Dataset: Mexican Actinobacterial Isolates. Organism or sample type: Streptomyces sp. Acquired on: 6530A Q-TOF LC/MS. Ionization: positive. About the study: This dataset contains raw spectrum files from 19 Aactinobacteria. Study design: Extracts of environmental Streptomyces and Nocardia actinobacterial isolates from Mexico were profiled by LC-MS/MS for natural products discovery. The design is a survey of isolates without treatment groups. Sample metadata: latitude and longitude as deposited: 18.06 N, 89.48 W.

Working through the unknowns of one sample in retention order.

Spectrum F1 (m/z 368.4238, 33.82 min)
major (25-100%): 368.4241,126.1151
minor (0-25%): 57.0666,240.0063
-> Ion formula probably C25H54N+.

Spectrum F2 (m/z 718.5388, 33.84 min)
major (25-100%): 149.1260,81.0702 [C6H9+],95.0842 [C7H11+],97.1007 [C7H13+],57.0683 [C4H9+],69.0721,137.1323 [C10H17+],153.1232,85.1024 [C6H13+]
minor (0-25%): 577.5311 [C34H74O4P+],109.1026 [C8H13+],123.1139,615.2749,327.2924,55.0547 [C4H7+],579.0768,98.0644
-> Composition C39H77NO8P+; not identified further. Class: Glycerophospholipids.

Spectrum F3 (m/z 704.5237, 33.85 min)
major (25-100%): 69.0689 [C5H9+],95.0859 [C7H11+],123.1128,97.0996 [C7H13+],135.1170 [C10H15+],184.0681
minor (0-25%): 125.0923,153.1314,81.0668,268.2676,83.0839 [C6H11+],93.0733,85.1008 [C6H13+],84.0827,67.0529 [C5H7+],563.5331,99.0823,633.3432,71.0874,114.0870,119.0836 [C9H11+],111.0785 [C7H11O+],66.9668,156.1352,121.0975,139.9408,139.1045,160.0437,677.2517,109.0952,672.7760,471.1439,205.2038
-> C38H75NO8P+; most likely C38H71O8P as [M+NH4]+. No structure assigned. Class: Glycerophospholipids.

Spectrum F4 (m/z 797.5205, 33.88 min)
major (25-100%): 57.0717,95.0866 [C7H11+],69.0674,85.1005 [C6H13+],81.0682 [C6H9+],97.0997 [C7H13+],109.0993 [C8H13+],55.0567,537.4885 [C34H65O4+]
minor (0-25%): 83.0858 [C6H11+],89.0614 [C4H9O2+],221.2231,151.1485 [C11H19+],123.1100,67.0524 [C5H7+],59.0500 [C3H7O+],299.2540 [C18H35O3+],207.2093 [C15H27+],71.0828,473.1280,57.0341 [C3H5O+],113.0940,72.0793,137.1316 [C10H17+],143.1382,539.1686,123.1468
-> Composition C40H78O13P+; not identified further.

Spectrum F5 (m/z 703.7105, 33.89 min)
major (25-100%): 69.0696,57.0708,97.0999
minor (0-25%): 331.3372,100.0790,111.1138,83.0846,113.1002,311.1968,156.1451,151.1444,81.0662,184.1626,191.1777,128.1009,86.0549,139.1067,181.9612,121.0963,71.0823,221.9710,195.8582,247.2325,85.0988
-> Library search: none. Candidate ion formulas, none certain: C46H91N2O2+, score 0.45. Fragments with one fitting formula: 97.0999 C7H13+, 83.0846 C6H11+, 69.0696 C5H9+, 57.0708 C4H9+.

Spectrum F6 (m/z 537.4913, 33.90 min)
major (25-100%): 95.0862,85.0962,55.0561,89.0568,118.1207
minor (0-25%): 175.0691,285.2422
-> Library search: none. Formula: undetermined. Fragments with one fitting formula: 118.1207 C6H16NO+, 95.0862 C7H11+.

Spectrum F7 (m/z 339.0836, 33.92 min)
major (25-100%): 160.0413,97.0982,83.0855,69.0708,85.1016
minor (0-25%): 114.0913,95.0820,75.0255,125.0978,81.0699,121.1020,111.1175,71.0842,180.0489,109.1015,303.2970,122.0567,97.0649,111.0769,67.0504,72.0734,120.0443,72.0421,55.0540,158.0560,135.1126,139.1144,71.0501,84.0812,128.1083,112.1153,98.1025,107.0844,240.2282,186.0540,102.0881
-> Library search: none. Formula: undetermined. Fragments with one fitting formula: 125.0978 C8H13O+, 121.1020 C9H13+, 111.1175 C8H15+, 109.1015 C8H13+, 85.1016 C6H13+, 84.0812 C5H10N+, 83.0855 C6H11+, 71.0842 C5H11+, 69.0708 C5H9+, 55.0540 C4H7+.

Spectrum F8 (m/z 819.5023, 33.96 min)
major (25-100%): 283.0139,83.0863 [C6H11+],203.0516 [C6H12NaO6+],265.0130,95.0831
minor (0-25%): 352.1565,69.0677,109.1022 [C8H13+],64.9771,111.1196,71.0846 [C5H11+],663.3827,97.1024 [C7H13+],71.0487 [C4H7O+],123.1157,429.2493,120.9598,57.0686 [C4H9+],401.2067,537.5013
-> Ion formula probably C40H77NaO13P+. Another ion of the same compound would help confirm this.

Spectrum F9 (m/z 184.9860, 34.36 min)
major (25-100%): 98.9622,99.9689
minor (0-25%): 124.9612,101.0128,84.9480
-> Likely inorganic or metal-containing ion. This scan alone may not settle the call.

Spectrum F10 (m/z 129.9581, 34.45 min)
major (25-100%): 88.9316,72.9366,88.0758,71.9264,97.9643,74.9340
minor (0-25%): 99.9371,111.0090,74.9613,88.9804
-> Reads as iron adduct ion (FeH2N4O+).

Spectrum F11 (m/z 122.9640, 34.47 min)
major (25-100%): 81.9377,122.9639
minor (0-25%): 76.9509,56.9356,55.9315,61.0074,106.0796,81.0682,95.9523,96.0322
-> Likely inorganic or metal-containing ion.

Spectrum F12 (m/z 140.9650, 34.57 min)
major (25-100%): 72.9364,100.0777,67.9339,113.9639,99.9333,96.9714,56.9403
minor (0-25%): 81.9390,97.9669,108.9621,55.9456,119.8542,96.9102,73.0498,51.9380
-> Likely inorganic or metal-containing ion.

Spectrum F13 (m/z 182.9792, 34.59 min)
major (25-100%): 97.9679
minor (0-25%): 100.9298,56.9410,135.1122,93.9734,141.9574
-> Likely inorganic or metal-containing ion.

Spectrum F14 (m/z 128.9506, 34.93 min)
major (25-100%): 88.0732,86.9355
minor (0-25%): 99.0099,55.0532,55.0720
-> Ion formula probably C2H3Cl2O2+. Some main peaks are unassigned, so the spectrum may be mixed.

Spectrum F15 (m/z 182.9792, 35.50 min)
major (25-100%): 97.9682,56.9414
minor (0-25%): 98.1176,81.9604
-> Likely inorganic or metal-containing ion. This scan alone may not settle the call.

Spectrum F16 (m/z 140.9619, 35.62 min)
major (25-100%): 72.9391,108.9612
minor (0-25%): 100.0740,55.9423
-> Likely inorganic or metal-containing ion. This scan alone may not settle the call.
